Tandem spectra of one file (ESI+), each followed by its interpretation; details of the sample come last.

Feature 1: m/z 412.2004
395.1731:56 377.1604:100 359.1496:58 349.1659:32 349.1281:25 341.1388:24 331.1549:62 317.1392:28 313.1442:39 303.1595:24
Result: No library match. Formula: undetermined. RT 228 s.

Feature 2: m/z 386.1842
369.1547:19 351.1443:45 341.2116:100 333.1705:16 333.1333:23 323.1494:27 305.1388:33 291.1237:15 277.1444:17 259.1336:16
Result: Likely metal adduct ion. (p = 0.56). RT 232 s.

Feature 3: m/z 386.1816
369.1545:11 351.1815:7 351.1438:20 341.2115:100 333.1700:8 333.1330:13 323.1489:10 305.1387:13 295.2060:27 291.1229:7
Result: Likely metal adduct ion. (p = 0.56). RT 233 s.

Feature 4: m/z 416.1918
381.1546:30[C19H25O8+] 363.1440:21[C19H23O7+] 245.1020:100 227.0910:30 213.0757:17 195.0655:40[C10H11O4+] 167.0706:23[C9H11O3+] 155.0705:61[C8H11O3+] 137.0600:34[C8H9O2+] 111.0446:18[C6H7O2+]
Result: C19H30NO9+; most likely C19H26O9 as [M+NH4]+. No structure assigned. (p = 0.97). RT 227 s.

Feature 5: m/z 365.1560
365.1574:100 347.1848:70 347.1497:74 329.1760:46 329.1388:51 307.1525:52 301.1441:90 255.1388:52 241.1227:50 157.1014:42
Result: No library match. Formula: undetermined. By mass alone: 157.1014 C12H13+. RT 228 s.

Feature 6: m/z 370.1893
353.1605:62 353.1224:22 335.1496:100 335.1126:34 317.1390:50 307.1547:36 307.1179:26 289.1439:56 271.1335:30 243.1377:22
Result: Reads as calcium adduct ion (CaC17H32NO5+). (p = 0.68). RT 226 s.

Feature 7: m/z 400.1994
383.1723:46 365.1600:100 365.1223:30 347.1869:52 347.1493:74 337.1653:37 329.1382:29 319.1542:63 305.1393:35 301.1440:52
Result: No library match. Formula: undetermined. RT 230 s.

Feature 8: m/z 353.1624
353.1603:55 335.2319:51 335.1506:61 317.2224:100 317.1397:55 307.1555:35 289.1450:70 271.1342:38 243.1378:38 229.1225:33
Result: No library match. Formula: undetermined. RT 228 s.

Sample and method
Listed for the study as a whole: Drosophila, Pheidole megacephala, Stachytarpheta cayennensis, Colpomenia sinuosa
MS platform: Q Exactive
Latitude and longitude as deposited: 21.65 N, 158.07 W
Material: seawater dissolved organic matter
Extract: methanol (100%)
Method: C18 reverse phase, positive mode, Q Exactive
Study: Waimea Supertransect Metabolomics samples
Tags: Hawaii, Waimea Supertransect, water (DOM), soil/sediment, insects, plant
